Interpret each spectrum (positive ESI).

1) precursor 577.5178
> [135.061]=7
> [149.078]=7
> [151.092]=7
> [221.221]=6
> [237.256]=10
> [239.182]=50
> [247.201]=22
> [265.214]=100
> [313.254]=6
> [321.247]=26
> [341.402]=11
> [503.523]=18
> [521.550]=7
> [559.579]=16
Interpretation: Best ion formula, uncertain: C37H69O4+. This scan alone may not settle the call. Retention time: 55.6 min.

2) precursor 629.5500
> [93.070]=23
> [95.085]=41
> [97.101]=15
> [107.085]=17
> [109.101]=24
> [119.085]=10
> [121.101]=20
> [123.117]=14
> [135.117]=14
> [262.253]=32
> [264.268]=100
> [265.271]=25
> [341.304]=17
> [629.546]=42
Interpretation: By mass alone: 135.117 C10H15+, 123.117 C9H15+, 121.101 C9H13+, 119.085 C9H11+, 109.101 C8H13+, 107.085 C8H11+, 97.101 C7H13+, 95.085 C7H11+, 93.070 C7H9+. No confident formula. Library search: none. Retention time: 55.6 min.

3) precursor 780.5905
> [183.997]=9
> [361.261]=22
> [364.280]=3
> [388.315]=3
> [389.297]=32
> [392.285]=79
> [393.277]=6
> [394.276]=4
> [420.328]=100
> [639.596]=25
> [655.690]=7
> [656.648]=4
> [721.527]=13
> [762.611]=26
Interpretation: Ion formula C45H83NO7P+; adduct and structure open. Class: Glycerophospholipids. This scan alone may not settle the call. (p = 0.97). Retention time: 55.7 min.
Annotated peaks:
361.261 C22H35NO3+•

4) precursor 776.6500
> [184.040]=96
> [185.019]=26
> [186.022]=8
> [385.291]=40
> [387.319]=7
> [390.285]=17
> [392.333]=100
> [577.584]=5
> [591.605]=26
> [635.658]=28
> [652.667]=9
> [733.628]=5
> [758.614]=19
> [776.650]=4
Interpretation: Best ion formula, uncertain: C44H91NO7P+. This scan alone may not settle the call. Retention time: 55.8 min.

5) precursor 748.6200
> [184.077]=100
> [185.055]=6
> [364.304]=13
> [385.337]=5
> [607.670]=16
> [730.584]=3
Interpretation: Best ion formula, uncertain: C42H87NO7P+. Retention time: 55.8 min.

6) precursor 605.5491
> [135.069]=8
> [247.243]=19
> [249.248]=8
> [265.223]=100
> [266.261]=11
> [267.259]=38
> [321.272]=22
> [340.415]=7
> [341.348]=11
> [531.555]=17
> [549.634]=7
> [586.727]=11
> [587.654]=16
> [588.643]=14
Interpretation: Best ion formula, uncertain: C39H73O4+. Retention time: 55.9 min.

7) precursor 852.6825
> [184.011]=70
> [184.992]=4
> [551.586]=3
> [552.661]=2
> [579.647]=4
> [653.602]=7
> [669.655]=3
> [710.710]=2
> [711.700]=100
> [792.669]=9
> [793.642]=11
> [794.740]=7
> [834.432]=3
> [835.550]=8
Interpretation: Best ion formula, uncertain: C50H95NO7P+. This scan alone may not settle the call. (p = 0.70). Retention time: 55.9 min.
Annotated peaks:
793.642 C48H90O6P+ loss of C2H5NO
711.700 C49H91O2+

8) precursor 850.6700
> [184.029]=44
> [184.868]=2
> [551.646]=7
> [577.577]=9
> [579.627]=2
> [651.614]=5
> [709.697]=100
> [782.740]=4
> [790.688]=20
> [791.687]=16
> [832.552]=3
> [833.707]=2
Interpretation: Best ion formula, uncertain: C50H93NO7P+. This scan alone may not settle the call. Retention time: 55.9 min.

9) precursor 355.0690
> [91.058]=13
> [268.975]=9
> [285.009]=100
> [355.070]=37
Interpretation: Likely siloxane background ion. (p = 0.95). Retention time: 56.2 min.

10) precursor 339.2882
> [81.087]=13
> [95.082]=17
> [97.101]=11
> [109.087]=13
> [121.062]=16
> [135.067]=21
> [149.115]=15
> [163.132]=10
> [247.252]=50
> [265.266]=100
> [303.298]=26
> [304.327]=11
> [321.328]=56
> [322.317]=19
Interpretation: Ion formula C21H39O3+; adduct and structure open. This scan alone may not settle the call. Much of the strong signal is not assigned to this ion. Retention time: 56.4 min.

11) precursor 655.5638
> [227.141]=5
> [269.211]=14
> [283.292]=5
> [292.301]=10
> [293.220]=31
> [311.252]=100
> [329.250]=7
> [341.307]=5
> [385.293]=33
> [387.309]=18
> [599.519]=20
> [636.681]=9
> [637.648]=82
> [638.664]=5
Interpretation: Best ion formula, uncertain: C43H75O4+. This scan alone may not settle the call. Much of the strong signal is not assigned to this ion. Retention time: 56.4 min.

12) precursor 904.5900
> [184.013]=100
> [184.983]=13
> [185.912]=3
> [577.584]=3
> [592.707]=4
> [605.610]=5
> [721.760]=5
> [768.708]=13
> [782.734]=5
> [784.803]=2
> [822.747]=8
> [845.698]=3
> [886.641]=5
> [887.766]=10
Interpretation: Best ion formula, uncertain: C47H87NO13P+. (p = 0.56). Retention time: 56.4 min.

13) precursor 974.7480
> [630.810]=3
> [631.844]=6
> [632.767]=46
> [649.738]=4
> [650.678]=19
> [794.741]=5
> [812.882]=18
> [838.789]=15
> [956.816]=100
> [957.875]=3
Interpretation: Best ion formula, uncertain: C54H104NO13+. This scan alone may not settle the call. Much of the strong signal is not assigned to this ion. Retention time: 56.5 min.

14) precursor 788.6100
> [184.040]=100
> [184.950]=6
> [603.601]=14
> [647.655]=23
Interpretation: Best ion formula, uncertain: C44H87NO8P+. This scan alone may not settle the call. (p = 0.59). Retention time: 56.6 min.
Annotated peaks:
184.040 C11H6NO2+

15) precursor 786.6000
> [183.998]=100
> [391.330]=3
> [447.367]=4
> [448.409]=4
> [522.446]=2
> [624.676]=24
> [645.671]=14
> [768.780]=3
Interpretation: Best ion formula, uncertain: C44H85NO8P+. This scan alone may not settle the call. Much of the strong signal is not assigned to this ion. Retention time: 56.6 min.

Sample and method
Organism: Homo sapiens
Instrument: LTQ Orbitrap Velos
Preparation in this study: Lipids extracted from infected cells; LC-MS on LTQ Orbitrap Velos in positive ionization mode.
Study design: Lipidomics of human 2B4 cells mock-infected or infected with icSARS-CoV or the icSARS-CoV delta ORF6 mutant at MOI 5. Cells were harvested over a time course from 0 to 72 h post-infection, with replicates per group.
Material: cells
Method: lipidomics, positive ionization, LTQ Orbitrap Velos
Dose: MOI 5
Time: 60 h post-infection
Strain: 2B4
Treatment: mock infection
Project: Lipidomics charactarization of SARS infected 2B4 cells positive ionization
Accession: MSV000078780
